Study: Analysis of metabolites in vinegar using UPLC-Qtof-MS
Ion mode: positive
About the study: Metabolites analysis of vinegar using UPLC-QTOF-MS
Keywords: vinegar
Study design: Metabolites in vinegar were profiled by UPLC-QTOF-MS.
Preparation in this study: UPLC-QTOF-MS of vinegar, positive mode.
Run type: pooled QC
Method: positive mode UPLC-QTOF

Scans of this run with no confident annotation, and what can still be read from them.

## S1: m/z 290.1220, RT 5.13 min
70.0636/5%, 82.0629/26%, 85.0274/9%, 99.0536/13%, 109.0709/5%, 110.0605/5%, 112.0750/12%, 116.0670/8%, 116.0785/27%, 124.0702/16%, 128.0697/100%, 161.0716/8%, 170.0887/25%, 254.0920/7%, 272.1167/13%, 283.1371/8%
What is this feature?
Mass differences fit C6H10O5 to 128.0697. Best ion formula, uncertain: C12H20NO7+.

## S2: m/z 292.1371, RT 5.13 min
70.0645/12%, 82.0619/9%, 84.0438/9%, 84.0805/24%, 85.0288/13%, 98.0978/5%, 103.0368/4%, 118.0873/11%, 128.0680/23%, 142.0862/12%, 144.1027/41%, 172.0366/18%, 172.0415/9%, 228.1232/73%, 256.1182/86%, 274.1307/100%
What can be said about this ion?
Mass differences fit 2 H2O to 256.1182, CH2O2 + H2O to 228.1232. Small ions: 144.1027 C7H14NO2+, 85.0288 C4H5O2+, 84.0805 C5H10N+. Often a marker: 84.0805 (lysine or pipecolate immonium); isomers are possible.

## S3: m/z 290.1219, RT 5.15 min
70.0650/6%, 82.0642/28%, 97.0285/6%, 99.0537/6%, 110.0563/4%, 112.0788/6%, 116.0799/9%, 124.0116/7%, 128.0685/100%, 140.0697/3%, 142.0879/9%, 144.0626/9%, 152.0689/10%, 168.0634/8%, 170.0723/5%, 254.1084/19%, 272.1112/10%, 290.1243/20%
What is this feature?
Mass differences fit C6H10O5 to 128.0685. Small ions: 70.0650 C4H8N+.

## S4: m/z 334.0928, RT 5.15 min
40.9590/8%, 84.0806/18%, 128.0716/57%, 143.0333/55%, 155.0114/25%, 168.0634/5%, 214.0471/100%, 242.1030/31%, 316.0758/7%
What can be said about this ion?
C11H21NNaO7S+; most likely C11H21NO7S as [M+Na]+. No structure assigned. Class: Carboxylic acids and derivatives. This scan alone may not settle the call.
Structure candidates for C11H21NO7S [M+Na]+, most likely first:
  CSCCC(NC(C=O)C(O)C(O)C(O)CO)C(=O)O (in silico) (0.10)
  something else (0.90)

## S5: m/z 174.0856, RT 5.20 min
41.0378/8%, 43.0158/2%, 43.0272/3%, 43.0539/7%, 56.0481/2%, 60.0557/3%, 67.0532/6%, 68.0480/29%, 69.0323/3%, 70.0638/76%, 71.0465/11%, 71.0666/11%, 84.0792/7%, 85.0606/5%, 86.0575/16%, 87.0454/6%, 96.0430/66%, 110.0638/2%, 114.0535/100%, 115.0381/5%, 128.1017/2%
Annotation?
C6H12N3O3+; most likely C6H11N3O3 as [M+H]+. No structure assigned. Class: Carboxylic acids and derivatives.
Structure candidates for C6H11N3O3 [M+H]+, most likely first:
  2-oxoarginine, N=C(N)NCCCC(=O)C(=O)O (0.47)
  5-(hydrazinylmethylideneamino)-2-oxopentanoic acid, NN=CNCCCC(=O)C(=O)O (0.04)
  something else (0.49)

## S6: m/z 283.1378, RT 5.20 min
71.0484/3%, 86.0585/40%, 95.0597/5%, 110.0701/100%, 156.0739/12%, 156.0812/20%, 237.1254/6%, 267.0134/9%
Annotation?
Tentatively CC(=O)NCCCC(=O)NC(Cc1cnc[nH]1)C(=O)O (C12H18N4O4, [M+H]+). Class: Carboxylic acids and derivatives.
Structure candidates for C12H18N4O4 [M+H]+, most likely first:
  CC(=O)NCCCC(=O)NC(Cc1cnc[nH]1)C(=O)O (0.57)
  something else (0.43)

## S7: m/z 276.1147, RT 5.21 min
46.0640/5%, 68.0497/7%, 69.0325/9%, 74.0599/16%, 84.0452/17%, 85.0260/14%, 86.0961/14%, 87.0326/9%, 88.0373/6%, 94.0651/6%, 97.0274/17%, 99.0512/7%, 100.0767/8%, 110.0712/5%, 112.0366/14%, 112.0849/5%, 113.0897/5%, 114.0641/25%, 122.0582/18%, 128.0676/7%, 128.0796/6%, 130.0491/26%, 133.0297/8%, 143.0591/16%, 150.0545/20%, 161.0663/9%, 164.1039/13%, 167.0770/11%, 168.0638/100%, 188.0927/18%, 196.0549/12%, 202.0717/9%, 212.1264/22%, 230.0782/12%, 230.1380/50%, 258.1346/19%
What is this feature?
Mass differences fit C6H10O5 to 114.0641. Small ions: 86.0961 C5H12N+, 84.0452 C4H6NO+, 74.0599 C3H8NO+. Often a marker: 84.0452 (glutamate or glutamine fragment); isomers are possible.

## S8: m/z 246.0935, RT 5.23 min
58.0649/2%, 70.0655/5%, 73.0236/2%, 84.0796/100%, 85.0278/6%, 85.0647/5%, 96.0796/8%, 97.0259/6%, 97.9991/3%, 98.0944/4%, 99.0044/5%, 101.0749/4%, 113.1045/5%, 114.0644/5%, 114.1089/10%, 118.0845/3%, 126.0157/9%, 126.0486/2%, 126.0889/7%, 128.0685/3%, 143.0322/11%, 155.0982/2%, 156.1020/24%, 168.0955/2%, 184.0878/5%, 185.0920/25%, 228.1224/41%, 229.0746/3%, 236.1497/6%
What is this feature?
C8H17NNaO6+; most likely C8H17NO6 as [M+Na]+. No structure assigned. This ion alone may not settle the call.

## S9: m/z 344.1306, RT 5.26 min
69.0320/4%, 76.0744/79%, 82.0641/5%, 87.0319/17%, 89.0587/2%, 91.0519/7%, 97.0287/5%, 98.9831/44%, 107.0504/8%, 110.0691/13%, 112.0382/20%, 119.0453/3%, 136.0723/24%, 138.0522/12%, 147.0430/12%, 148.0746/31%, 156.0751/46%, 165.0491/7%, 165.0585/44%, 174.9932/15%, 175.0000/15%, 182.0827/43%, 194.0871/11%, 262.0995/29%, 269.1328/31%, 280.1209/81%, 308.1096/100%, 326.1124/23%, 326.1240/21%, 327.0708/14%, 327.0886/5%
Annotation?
Mass differences fit 2 H2O to 308.1096. C15H22NO8+; most likely C15H21NO8 as [M+H]+. No structure assigned.

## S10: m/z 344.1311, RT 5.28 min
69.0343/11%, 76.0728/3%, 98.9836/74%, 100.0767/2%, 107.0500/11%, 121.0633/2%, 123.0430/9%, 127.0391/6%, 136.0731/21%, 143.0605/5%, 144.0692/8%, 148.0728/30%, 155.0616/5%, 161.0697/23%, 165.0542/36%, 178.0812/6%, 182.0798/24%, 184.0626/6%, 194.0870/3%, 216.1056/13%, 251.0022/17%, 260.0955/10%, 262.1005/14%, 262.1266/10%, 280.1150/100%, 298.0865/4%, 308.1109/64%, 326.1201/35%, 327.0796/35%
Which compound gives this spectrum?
Mass differences fit H2O to 326.1201, 2 H2O to 308.1109, CH2O2 + H2O to 280.1150, C6H10O5 to 182.0798. C15H22NO8+; most likely C15H21NO8 as [M+H]+. No structure assigned.

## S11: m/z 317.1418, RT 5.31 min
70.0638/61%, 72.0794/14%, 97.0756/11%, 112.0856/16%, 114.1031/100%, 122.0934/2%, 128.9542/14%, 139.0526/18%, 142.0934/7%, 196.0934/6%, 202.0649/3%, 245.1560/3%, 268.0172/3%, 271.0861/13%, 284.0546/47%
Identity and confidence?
Small ions: 72.0794 C4H10N+, 70.0638 C4H8N+. Often a marker: 70.0638 (proline immonium); isomers are possible.

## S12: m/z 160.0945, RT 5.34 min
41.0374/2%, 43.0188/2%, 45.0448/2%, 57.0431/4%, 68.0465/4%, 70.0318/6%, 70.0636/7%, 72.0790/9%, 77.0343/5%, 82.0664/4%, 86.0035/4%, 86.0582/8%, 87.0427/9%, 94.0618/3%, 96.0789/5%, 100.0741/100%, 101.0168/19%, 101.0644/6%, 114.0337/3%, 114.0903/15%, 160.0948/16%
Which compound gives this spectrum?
Mass differences fit CH2O2 to 114.0903, C2H4O2 to 100.0741. C7H14NO3+; most likely C7H13NO3 as [M+H]+. No structure assigned.

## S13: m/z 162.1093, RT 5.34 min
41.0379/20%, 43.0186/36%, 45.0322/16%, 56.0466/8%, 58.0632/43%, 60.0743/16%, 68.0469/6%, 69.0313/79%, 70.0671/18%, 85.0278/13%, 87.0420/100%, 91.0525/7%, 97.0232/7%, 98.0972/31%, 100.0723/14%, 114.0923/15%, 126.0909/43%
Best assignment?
Small ions: 87.0420 C4H7O2+, 58.0632 C3H8N+, 45.0322 C2H5O+.

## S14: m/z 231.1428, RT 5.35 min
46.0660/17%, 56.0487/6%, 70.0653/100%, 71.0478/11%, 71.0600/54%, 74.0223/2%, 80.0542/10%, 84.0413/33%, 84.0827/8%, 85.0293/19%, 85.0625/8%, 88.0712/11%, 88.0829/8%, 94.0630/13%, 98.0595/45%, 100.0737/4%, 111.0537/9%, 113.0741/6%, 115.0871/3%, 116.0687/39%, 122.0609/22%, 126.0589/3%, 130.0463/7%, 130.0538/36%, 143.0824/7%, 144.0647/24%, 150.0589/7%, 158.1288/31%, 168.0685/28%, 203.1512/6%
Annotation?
C9H19N4O3+; most likely C9H18N4O3 as [M+H]+. No structure assigned. Class: Carboxylic acids and derivatives.
Structure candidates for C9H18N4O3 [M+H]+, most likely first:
  CN(C)C(=N)NCCCC(NC=O)C(=O)O (in silico) (0.07)
  CN=C(NC)NCCCC(NC=O)C(=O)O (in silico) (0.03)
  something else (0.90)

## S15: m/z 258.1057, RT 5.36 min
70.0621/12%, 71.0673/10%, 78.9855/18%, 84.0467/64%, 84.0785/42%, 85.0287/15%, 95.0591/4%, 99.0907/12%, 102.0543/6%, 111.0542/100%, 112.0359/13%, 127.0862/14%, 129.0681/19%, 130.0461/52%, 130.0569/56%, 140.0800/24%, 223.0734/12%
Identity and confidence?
Small ions: 99.0907 C5H11N2+, 85.0287 C4H5O2+, 84.0785 C5H10N+. Often a marker: 84.0785 (lysine or pipecolate immonium); isomers are possible.

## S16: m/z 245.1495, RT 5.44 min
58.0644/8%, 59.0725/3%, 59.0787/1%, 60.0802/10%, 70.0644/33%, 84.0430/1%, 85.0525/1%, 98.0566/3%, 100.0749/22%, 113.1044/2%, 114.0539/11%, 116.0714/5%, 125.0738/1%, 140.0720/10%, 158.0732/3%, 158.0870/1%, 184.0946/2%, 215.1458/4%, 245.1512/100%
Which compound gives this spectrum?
Small ions: 70.0644 C4H8N+, 60.0802 C3H10N+, 58.0644 C3H8N+. Often a marker: 70.0644 (proline immonium); isomers are possible. Candidate ion formulas, none certain: C11H21N2O4+, score 0.20.
